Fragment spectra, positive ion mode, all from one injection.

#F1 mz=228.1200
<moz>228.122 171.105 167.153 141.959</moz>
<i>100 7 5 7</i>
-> Tentative composition C11H18NO4+. This scan alone may not settle the call. Retention time: 2.6 min.

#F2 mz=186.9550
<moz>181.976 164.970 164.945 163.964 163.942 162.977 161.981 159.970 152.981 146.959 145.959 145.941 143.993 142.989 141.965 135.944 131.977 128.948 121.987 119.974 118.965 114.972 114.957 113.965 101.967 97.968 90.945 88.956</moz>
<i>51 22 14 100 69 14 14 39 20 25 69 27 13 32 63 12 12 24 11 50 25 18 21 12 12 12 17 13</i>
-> Likely inorganic or metal-containing ion. This scan alone may not settle the call. Retention time: 0.8 min.

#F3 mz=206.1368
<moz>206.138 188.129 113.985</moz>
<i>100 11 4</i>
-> Ion C9H20NO4+, likely [M+H]+ of C9H19NO4; structure open. This scan alone may not settle the call. Retention time: 2.4 min.
Peak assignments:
  188.129 C9H18NO3+ (loss of H2O)
  206.138 C9H20NO4+ (precursor)
Chance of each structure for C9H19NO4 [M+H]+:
  Dexpanthenol, CC(C)(CO)C(O)C(=O)NCCCO (0.29)
  CC(NCCCCCC(=O)O)C(O)O (0.17)
  CCCC(O)C1NC(CO)C(O)C1O (0.09)
  6-(2,3-dihydroxypropylamino)hexanoic acid, O=C(O)CCCCCNCC(O)CO (0.03)
  something else (0.42)

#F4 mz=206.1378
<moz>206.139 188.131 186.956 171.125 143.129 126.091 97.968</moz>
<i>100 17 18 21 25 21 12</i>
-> Tentative composition C9H20NO4+. Retention time: 0.8 min.
Peak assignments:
  126.091 C7H12NO+ (loss of C2H8O3)
  206.139 C9H20NO4+ (precursor)
Chance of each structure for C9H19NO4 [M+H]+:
  Dexpanthenol, CC(C)(CO)C(O)C(=O)NCCCO (0.18)
  something else (0.82)

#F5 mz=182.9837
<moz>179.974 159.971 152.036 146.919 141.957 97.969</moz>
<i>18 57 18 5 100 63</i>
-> Likely inorganic or metal-containing ion. Retention time: 1.4 min.

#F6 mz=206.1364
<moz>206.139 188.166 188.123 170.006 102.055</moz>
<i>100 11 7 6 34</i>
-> [M+H]+ of C9H19NO4; best candidate, uncertain: Dexpanthenol, CC(C)(CO)C(O)C(=O)NCCCO. This scan alone may not settle the call. Retention time: 1.9 min.
Peak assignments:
  102.055 C4H8NO2+
  206.139 C9H20NO4+ (precursor)
Chance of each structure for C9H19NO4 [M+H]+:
  Dexpanthenol, CC(C)(CO)C(O)C(=O)NCCCO (0.59)
  2,4-dihydroxy-N-(3-hydroxypropyl)-2,3-dimethylbutanamide, CC(CO)C(C)(O)C(=O)NCCCO (0.06)
  something else (0.35)

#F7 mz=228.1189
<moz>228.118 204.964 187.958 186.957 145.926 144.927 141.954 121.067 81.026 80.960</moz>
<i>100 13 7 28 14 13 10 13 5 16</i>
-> Tentative composition C9H19NNaO4+. Another ion of the same compound would help confirm this. Retention time: 1.6 min.

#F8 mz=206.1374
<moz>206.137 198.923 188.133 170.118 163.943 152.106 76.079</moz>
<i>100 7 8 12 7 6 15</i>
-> Ion formula C9H20NO4+; adduct and structure open. This scan alone may not settle the call. Retention time: 2.3 min.

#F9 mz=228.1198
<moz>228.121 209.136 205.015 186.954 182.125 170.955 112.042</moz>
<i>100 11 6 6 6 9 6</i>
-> Ion formula C9H19NNaO4+; adduct and structure open. Another ion of the same compound would help confirm this. Retention time: 3.1 min.

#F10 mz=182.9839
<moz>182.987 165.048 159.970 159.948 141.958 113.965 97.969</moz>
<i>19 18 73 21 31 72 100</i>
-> Likely inorganic or metal-containing ion. Retention time: 2.0 min.

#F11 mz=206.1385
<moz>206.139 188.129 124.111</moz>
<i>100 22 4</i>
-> Ion C9H20NO4+, likely [M+H]+ of C9H19NO4; structure open. This scan alone may not settle the call. Retention time: 2.5 min.
Peak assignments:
  124.111 C8H14N+ (loss of CH6O4)
  188.129 C9H18NO3+ (loss of H2O)
  206.139 C9H20NO4+ (precursor)
Chance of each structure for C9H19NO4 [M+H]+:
  Dexpanthenol, CC(C)(CO)C(O)C(=O)NCCCO (0.14)
  2-(hydroxymethyl)-6-propylpiperidine-3,4,5-triol, CCCC1NC(CO)C(O)C(O)C1O (0.12)
  CCCC(O)C1NC(CO)C(O)C1O (0.09)
  2-propylazepane-3,4,5,6-tetrol, CCCC1NCC(O)C(O)C(O)C1O (0.06)
  something else (0.59)

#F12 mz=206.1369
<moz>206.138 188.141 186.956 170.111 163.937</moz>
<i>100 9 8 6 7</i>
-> Ion formula C9H20NO4+; adduct and structure open. This scan alone may not settle the call. Retention time: 1.3 min.

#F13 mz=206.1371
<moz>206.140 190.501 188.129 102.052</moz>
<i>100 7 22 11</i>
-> Ion C9H20NO4+, likely [M+H]+ of C9H19NO4; structure open. This scan alone may not settle the call. Retention time: 2.9 min.
Peak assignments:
  188.129 C9H18NO3+ (loss of H2O)
  206.140 C9H20NO4+ (precursor)
Chance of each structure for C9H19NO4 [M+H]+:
  Dexpanthenol, CC(C)(CO)C(O)C(=O)NCCCO (0.33)
  something else (0.67)

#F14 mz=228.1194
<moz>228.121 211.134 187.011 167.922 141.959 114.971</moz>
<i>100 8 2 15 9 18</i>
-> Tentative composition C9H19NNaO4+. Another ion of the same compound would help confirm this. Retention time: 0.9 min.

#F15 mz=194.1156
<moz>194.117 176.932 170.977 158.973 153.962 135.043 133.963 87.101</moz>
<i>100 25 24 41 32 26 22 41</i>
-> Tentative composition C11H16NO2+. This scan alone may not settle the call. Much of the strong signal is not assigned to this ion. Retention time: 1.3 min.

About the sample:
MS platform: maXis
Run type: blank
Study: skin swabs
